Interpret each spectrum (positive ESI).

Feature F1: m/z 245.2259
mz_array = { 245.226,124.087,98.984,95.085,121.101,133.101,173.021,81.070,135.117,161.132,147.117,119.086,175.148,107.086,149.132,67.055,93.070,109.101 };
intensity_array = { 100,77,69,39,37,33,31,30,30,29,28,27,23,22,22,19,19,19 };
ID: The ion is C18H29+. (p = 0.97). tR 5.3 min.
Peak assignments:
  m/z 67.055 C5H7+ loss of C13H22
  m/z 81.070 C6H9+ loss of C12H20
  m/z 93.070 C7H9+ loss of C11H20
  m/z 95.085 C7H11+ loss of C11H18
  m/z 107.086 C8H11+ loss of C10H18
  m/z 109.101 C8H13+ loss of C10H16
  m/z 119.086 C9H11+ loss of C9H18
  m/z 121.101 C9H13+ loss of C9H16
  m/z 133.101 C10H13+ loss of C8H16
  m/z 135.117 C10H15+ loss of C8H14
  m/z 147.117 C11H15+ loss of C7H14
  m/z 149.132 C11H17+ loss of C7H12
  m/z 161.132 C12H17+ loss of C6H12
  m/z 175.148 C13H19+ loss of C5H10
  m/z 245.226 C18H29+ (precursor)

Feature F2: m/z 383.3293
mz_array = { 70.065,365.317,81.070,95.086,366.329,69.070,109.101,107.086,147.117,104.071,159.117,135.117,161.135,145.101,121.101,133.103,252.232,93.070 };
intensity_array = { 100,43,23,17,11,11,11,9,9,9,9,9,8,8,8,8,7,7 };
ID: Small ions: 159.117 C12H15+, 147.117 C11H15+, 145.101 C11H13+, 135.117 C10H15+, 121.101 C9H13+, 109.101 C8H13+, 107.086 C8H11+, 104.071 C4H10NO2+, 95.086 C7H11+, 93.070 C7H9+, 81.070 C6H9+, 70.065 C4H8N+, 69.070 C5H9+. Possible markers: 70.065 (proline immonium). Candidate ion formulas, none certain: C22H43N2O3+ (score 0.27, explains 88%). tR 5.3 min.

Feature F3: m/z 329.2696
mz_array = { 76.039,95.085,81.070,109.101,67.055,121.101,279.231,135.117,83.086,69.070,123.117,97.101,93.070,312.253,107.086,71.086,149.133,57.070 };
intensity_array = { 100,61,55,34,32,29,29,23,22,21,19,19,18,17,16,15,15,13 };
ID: The ion is C19H37O4+. (p = 1.00). tR 5.3 min.
Peak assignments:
  m/z 57.070 C4H9+
  m/z 67.055 C5H7+
  m/z 69.070 C5H9+
  m/z 71.086 C5H11+
  m/z 81.070 C6H9+
  m/z 83.086 C6H11+
  m/z 93.070 C7H9+
  m/z 95.085 C7H11+
  m/z 97.101 C7H13+
  m/z 107.086 C8H11+
  m/z 109.101 C8H13+
  m/z 121.101 C9H13+
  m/z 123.117 C9H15+
  m/z 135.117 C10H15+ loss of C9H22O4
  m/z 149.133 C11H17+ loss of C8H20O4
  m/z 279.231 C18H31O2+ loss of CH6O2

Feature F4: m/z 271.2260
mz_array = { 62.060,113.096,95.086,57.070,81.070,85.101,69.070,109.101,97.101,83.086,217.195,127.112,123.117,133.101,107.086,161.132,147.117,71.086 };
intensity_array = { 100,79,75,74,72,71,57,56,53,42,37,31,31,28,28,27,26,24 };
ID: Likely formula C16H30O3 ([M+H]+, ion C16H31O3+). Likely class: Fatty Acyls. (p = 0.94). tR 5.3 min.
Peak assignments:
  m/z 57.070 C4H9+
  m/z 69.070 C5H9+
  m/z 71.086 C5H11+
  m/z 81.070 C6H9+ loss of C10H22O3
  m/z 83.086 C6H11+ loss of C10H20O3
  m/z 85.101 C6H13+ loss of C10H18O3
  m/z 95.086 C7H11+ loss of C9H20O3
  m/z 97.101 C7H13+ loss of C9H18O3
  m/z 107.086 C8H11+ loss of C8H20O3
  m/z 109.101 C8H13+ loss of C8H18O3
  m/z 113.096 C7H13O+ loss of C9H18O2
  m/z 123.117 C9H15+ loss of C7H16O3
  m/z 127.112 C8H15O+ loss of C8H16O2
  m/z 133.101 C10H13+ loss of C6H18O3
  m/z 147.117 C11H15+ loss of C5H16O3
  m/z 217.195 C16H25+ loss of 3 H2O
Structure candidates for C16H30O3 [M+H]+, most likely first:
  10-keto palmitic acid, CCCCCCC(=O)CCCCCCCCC(=O)O 0.30
  other 0.70

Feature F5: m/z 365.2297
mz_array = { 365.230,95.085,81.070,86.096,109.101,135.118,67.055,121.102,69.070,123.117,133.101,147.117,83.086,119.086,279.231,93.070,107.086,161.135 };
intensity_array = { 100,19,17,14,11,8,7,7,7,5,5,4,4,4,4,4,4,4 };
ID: Neutral losses: C3H2O3 to 279.231. Small ions: 147.117 C11H15+, 133.101 C10H13+, 123.117 C9H15+, 121.102 C9H13+, 119.086 C9H11+, 109.101 C8H13+, 107.086 C8H11+, 95.085 C7H11+, 93.070 C7H9+, 86.096 C5H12N+, 83.086 C6H11+, 81.070 C6H9+, 69.070 C5H9+, 67.055 C5H7+. Possible markers: 86.096 (leucine or isoleucine immonium). tR 5.2 min.

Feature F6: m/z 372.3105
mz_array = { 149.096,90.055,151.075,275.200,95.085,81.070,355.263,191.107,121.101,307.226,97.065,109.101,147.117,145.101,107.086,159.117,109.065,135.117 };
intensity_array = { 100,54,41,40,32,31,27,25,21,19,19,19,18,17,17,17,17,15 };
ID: Best ion formula, uncertain: C21H42NO4+. (p = 0.59). tR 5.3 min.
Peak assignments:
  m/z 81.070 C6H9+
  m/z 90.055 C3H8NO2+
  m/z 95.085 C7H11+
  m/z 97.065 C6H9O+
  m/z 107.086 C8H11+
  m/z 109.065 C7H9O+
  m/z 109.101 C8H13+
  m/z 121.101 C9H13+
  m/z 135.117 C10H15+
  m/z 145.101 C11H13+
  m/z 147.117 C11H15+
  m/z 149.096 C10H13O+
  m/z 151.075 C9H11O2+
  m/z 159.117 C12H15+
  m/z 191.107 C12H15O2+ loss of C9H27NO2

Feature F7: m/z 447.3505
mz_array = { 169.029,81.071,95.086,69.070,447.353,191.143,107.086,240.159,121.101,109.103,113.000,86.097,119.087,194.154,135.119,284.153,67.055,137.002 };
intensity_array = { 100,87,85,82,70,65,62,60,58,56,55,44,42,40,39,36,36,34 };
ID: Small ions: 121.101 C9H13+, 107.086 C8H11+, 95.086 C7H11+, 86.097 C5H12N+, 81.071 C6H9+, 69.070 C5H9+, 67.055 C5H7+. Possible markers: 86.097 (leucine or isoleucine immonium). tR 5.2 min.

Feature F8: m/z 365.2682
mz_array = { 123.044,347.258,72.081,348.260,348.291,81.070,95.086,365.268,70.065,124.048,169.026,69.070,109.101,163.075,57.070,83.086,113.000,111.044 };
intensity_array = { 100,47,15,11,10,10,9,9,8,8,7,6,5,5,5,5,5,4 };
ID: Likely formula C22H36O4 ([M+H]+, ion C22H37O4+). (p = 0.78). tR 5.3 min.
Peak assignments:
  m/z 57.070 C4H9+
  m/z 69.070 C5H9+
  m/z 81.070 C6H9+
  m/z 83.086 C6H11+
  m/z 95.086 C7H11+
  m/z 109.101 C8H13+
  m/z 111.044 C6H7O2+
  m/z 123.044 C7H7O2+
  m/z 163.075 C10H11O2+
  m/z 347.258 C22H35O3+ loss of H2O
  m/z 365.268 C22H37O4+ (precursor)

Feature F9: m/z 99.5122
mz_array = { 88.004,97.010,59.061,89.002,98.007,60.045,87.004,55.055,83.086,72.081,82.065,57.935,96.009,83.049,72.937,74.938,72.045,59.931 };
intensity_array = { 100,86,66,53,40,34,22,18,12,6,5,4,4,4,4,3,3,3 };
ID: Unknown. tR 5.2 min.

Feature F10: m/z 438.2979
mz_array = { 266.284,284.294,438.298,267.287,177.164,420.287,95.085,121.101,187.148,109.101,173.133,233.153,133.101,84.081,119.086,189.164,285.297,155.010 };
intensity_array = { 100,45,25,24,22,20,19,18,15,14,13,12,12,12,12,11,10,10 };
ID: Likely formula C23H45NO4 ([M+K]+, ion C23H45KNO4+). Another ion of the same compound would help confirm this. (p = 0.86). tR 5.2 min.
Peak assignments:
  m/z 84.081 C5H10N+
  m/z 95.085 C7H11+
  m/z 109.101 C8H13+
  m/z 119.086 C9H11+
  m/z 121.101 C9H13+
  m/z 133.101 C10H13+
  m/z 155.010 C5H8KO3+
  m/z 173.133 C13H17+
  m/z 177.164 C13H21+
  m/z 187.148 C14H19+
  m/z 189.164 C14H21+
  m/z 233.153 C15H21O2+
  m/z 266.284 C18H36N+ loss of C5H9KO4
  m/z 284.294 C18H38NO+ loss of C5H7KO3
  m/z 420.287 C23H43KNO3+ loss of H2O
  m/z 438.298 C23H45KNO4+ (precursor)

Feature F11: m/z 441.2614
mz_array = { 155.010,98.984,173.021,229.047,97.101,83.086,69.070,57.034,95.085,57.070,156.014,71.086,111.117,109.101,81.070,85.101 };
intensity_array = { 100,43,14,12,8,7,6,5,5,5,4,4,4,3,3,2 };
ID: Tentatively the lipid LPG O-14:1 (C20H41O8P, [M+H]+). (p = 0.64). tR 5.2 min.
Peak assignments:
  m/z 57.034 C3H5O+
  m/z 57.070 C4H9+
  m/z 69.070 C5H9+
  m/z 83.086 C6H11+
  m/z 95.085 C7H11+
  m/z 97.101 C7H13+
  m/z 98.984 H4O4P+
  m/z 155.010 C3H8O5P+
  m/z 173.021 C3H10O6P+
  m/z 229.047 C6H14O7P+

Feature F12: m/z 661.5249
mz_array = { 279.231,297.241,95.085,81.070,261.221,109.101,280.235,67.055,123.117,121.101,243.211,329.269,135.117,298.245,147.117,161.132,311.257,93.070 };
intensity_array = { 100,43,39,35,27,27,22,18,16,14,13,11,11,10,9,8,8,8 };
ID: Candidate ion formulas, none certain: C37H73O9+ (score 0.55, explains 91%). The first would be C37H72O9 as [M+H]+. Under C37H73O9+: fragments: 329.269 C19H37O4+, 311.257 C19H35O3+, 297.241 C18H33O3+, 279.231 C18H31O2+, 261.221 C18H29O+, 243.211 C18H27+, 161.132 C12H17+, 147.117 C11H15+, 135.117 C10H15+, 123.117 C9H15+, 121.101 C9H13+, 109.101 C8H13+, 95.085 C7H11+, 93.070 C7H9+, 81.070 C6H9+, 67.055 C5H7+. tR 5.3 min.

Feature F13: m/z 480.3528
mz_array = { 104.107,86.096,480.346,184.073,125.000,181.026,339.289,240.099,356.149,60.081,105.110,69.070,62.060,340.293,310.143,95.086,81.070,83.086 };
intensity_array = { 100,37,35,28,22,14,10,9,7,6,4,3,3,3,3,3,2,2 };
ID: Small ions: 104.107 C5H14NO+, 86.096 C5H12N+, 60.081 C3H10N+. Possible markers: 104.107 (choline). tR 5.3 min.

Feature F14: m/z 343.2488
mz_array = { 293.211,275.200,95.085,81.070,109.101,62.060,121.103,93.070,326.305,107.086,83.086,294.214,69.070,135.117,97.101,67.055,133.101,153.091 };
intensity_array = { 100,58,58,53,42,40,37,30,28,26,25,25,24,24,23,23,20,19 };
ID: Likely formula C19H34O5 ([M+H]+, ion C19H35O5+). (p = 0.89). tR 5.2 min.
Peak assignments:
  m/z 67.055 C5H7+
  m/z 69.070 C5H9+
  m/z 81.070 C6H9+
  m/z 83.086 C6H11+
  m/z 93.070 C7H9+
  m/z 95.085 C7H11+
  m/z 97.101 C7H13+
  m/z 107.086 C8H11+
  m/z 109.101 C8H13+
  m/z 133.101 C10H13+
  m/z 135.117 C10H15+
  m/z 153.091 C9H13O2+ loss of C10H22O3
  m/z 275.200 C18H27O2+ loss of CH8O3
  m/z 293.211 C18H29O3+ loss of CH6O2
Structure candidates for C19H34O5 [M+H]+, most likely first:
  13-Hydroxy-9-methoxy-10-oxo-11-octadecenoic acid, CCCCCC(O)C=CC(=O)C(CCCCCCCC(=O)O)OC 0.09
  other 0.91

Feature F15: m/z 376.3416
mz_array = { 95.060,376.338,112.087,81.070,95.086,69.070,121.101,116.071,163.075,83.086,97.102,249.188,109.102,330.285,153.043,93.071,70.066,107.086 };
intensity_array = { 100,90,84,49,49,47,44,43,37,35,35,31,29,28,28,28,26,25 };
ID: Small ions: 121.101 C9H13+, 116.071 C5H10NO2+, 109.102 C8H13+, 107.086 C8H11+, 97.102 C7H13+, 95.086 C7H11+, 95.060 C5H7N2+, 93.071 C7H9+, 83.086 C6H11+, 81.070 C6H9+, 70.066 C4H8N+, 69.070 C5H9+. Possible markers: 70.066 (proline immonium). tR 5.1 min.

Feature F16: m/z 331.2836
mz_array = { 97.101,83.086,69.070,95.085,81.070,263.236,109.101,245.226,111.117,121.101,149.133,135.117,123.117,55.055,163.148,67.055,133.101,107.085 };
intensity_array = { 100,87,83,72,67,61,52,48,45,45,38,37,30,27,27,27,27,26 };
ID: Tentatively methyl 10,18-dihydroxyoctadecanoate, COC(=O)CCCCCCCCC(O)CCCCCCCCO or a related isomer (C19H38O4, [M+H]+). Likely class: Fatty Acyls. (p = 0.51). tR 5.1 min.
Peak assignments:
  m/z 55.055 C4H7+
  m/z 67.055 C5H7+
  m/z 69.070 C5H9+
  m/z 81.070 C6H9+
  m/z 83.086 C6H11+
  m/z 95.085 C7H11+
  m/z 97.101 C7H13+
  m/z 107.085 C8H11+
  m/z 109.101 C8H13+
  m/z 111.117 C8H15+
  m/z 121.101 C9H13+
  m/z 123.117 C9H15+
  m/z 133.101 C10H13+ loss of C9H26O4
  m/z 135.117 C10H15+ loss of C9H24O4
  m/z 149.133 C11H17+ loss of C8H22O4
  m/z 163.148 C12H19+ loss of C7H20O4
  m/z 245.226 C18H29+ loss of CH10O4
  m/z 263.236 C18H31O+ loss of CH8O3
Structure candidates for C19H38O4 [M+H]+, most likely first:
  methyl 9,18-dihydroxyoctadecanoate, COC(=O)CCCCCCCC(O)CCCCCCCCCO 0.18
  methyl 10,18-dihydroxyoctadecanoate, COC(=O)CCCCCCCCC(O)CCCCCCCCO 0.16
  methyl 9,10-dihydroxyoctadecanoate, CCCCCCCCC(O)C(O)CCCCCCCC(=O)OC 0.04
  other 0.62

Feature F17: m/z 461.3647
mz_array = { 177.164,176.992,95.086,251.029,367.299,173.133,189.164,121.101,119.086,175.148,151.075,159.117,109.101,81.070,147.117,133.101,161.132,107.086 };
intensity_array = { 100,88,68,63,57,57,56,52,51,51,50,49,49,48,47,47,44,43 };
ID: Likely formula C29H48O4 ([M+H]+, ion C29H49O4+). (p = 0.77). tR 5.2 min.
Peak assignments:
  m/z 81.070 C6H9+
  m/z 95.086 C7H11+
  m/z 107.086 C8H11+
  m/z 109.101 C8H13+
  m/z 119.086 C9H11+
  m/z 121.101 C9H13+
  m/z 133.101 C10H13+
  m/z 147.117 C11H15+
  m/z 151.075 C9H11O2+
  m/z 159.117 C12H15+
  m/z 161.132 C12H17+
  m/z 173.133 C13H17+
  m/z 175.148 C13H19+
  m/z 177.164 C13H21+
  m/z 189.164 C14H21+
  m/z 367.299 C26H39O+ loss of C3H10O3

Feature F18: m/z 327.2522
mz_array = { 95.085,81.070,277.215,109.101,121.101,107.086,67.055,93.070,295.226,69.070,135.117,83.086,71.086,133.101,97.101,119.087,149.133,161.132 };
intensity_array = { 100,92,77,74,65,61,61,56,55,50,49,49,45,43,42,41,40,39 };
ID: Neutral losses: CH4O to 295.226. Small ions: 149.133 C11H17+, 135.117 C10H15+, 121.101 C9H13+, 109.101 C8H13+, 107.086 C8H11+, 97.101 C7H13+, 95.085 C7H11+, 93.070 C7H9+, 83.086 C6H11+, 81.070 C6H9+, 71.086 C5H11+, 69.070 C5H9+, 67.055 C5H7+. tR 5.1 min.

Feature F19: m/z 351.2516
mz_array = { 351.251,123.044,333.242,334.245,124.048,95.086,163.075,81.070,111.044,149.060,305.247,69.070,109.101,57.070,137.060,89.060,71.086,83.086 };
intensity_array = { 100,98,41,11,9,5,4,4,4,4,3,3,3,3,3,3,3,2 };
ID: Neutral losses: H2O to 333.242. Candidate ion formulas, none certain: C21H35O4+ (score 0.85, explains 87%). Under C21H35O4+: fragment formulas: 333.242 C21H33O3+, 163.075 C10H11O2+, 123.044 C7H7O2+, 95.086 C7H11+, 81.070 C6H9+. tR 5.2 min.

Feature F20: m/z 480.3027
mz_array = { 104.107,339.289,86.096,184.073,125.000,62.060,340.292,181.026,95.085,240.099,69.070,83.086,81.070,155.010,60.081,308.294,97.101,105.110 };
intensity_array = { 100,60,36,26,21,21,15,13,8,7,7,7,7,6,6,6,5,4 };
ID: Small ions: 104.107 C5H14NO+, 97.101 C7H13+, 95.085 C7H11+, 86.096 C5H12N+, 83.086 C6H11+, 81.070 C6H9+, 69.070 C5H9+, 62.060 C2H8NO+, 60.081 C3H10N+. Possible markers: 104.107 (choline). tR 5.3 min.

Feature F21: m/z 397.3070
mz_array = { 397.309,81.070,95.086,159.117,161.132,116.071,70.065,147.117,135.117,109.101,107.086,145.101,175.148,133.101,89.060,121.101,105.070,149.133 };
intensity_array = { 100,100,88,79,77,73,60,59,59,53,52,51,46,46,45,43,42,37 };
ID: Small ions: 161.132 C12H17+, 159.117 C12H15+, 149.133 C11H17+, 147.117 C11H15+, 145.101 C11H13+, 135.117 C10H15+, 133.101 C10H13+, 121.101 C9H13+, 116.071 C5H10NO2+, 109.101 C8H13+, 107.086 C8H11+, 105.070 C8H9+, 95.086 C7H11+, 89.060 C4H9O2+, 81.070 C6H9+, 70.065 C4H8N+. Possible markers: 89.060 (polyethylene glycol unit), 70.065 (proline immonium). tR 5.2 min.

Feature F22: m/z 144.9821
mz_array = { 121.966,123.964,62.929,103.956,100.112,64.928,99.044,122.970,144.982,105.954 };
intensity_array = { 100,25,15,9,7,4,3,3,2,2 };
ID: Reads as inorganic or metal-containing ion. (p = 0.80). tR 5.3 min.

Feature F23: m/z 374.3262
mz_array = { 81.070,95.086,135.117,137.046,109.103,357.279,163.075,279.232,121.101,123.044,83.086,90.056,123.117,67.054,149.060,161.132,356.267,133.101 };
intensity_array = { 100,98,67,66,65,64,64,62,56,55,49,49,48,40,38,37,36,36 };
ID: Best ion formula, uncertain: C21H44NO4+. (p = 0.70). tR 5.2 min.
Peak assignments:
  m/z 67.054 C5H7+
  m/z 81.070 C6H9+
  m/z 83.086 C6H11+
  m/z 95.086 C7H11+
  m/z 109.103 C8H13+
  m/z 121.101 C9H13+
  m/z 123.044 C7H7O2+
  m/z 123.117 C9H15+
  m/z 133.101 C10H13+
  m/z 135.117 C10H15+
  m/z 161.132 C12H17+
  m/z 279.232 C18H31O2+ loss of C3H13NO2

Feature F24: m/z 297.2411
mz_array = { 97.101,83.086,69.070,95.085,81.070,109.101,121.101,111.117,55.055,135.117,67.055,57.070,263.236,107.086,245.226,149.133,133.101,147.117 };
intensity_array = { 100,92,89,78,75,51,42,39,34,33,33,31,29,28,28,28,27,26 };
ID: Best ion formula, uncertain: C18H33O3+. This scan alone may not settle the call. (p = 0.86). tR 5.3 min.
Peak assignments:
  m/z 55.055 C4H7+
  m/z 57.070 C4H9+
  m/z 67.055 C5H7+
  m/z 69.070 C5H9+
  m/z 81.070 C6H9+
  m/z 83.086 C6H11+
  m/z 95.085 C7H11+
  m/z 97.101 C7H13+
  m/z 107.086 C8H11+ loss of C10H22O3
  m/z 109.101 C8H13+ loss of C10H20O3
  m/z 111.117 C8H15+ loss of C10H18O3
  m/z 121.101 C9H13+ loss of C9H20O3
  m/z 133.101 C10H13+ loss of C8H20O3
  m/z 135.117 C10H15+ loss of C8H18O3
  m/z 147.117 C11H15+ loss of C7H18O3
  m/z 149.133 C11H17+ loss of C7H16O3

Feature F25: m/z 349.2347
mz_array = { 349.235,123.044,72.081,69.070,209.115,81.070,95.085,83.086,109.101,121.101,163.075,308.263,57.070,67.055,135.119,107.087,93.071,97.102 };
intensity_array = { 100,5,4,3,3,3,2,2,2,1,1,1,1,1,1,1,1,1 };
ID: Small ions: 121.101 C9H13+, 109.101 C8H13+, 107.087 C8H11+, 97.102 C7H13+, 95.085 C7H11+, 93.071 C7H9+, 83.086 C6H11+, 81.070 C6H9+, 72.081 C4H10N+, 69.070 C5H9+, 67.055 C5H7+, 57.070 C4H9+. tR 5.3 min.

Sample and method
Organism or sample type: Mus musculus
Acquired on: Q-Exactive
Preparation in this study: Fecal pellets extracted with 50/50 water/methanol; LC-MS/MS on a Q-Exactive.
Run details: setting: On counter; latitude and longitude as deposited: 32.84 N, 117.26 W; treatment: room air control; material: feces; cage: 8; dose: 6 weeks; extract: 50/50 water/methanol; time: collection 1; medium: high-fat diet; genotype: LDLR knockout
Project: Mouse Fecal Metabolites
Repository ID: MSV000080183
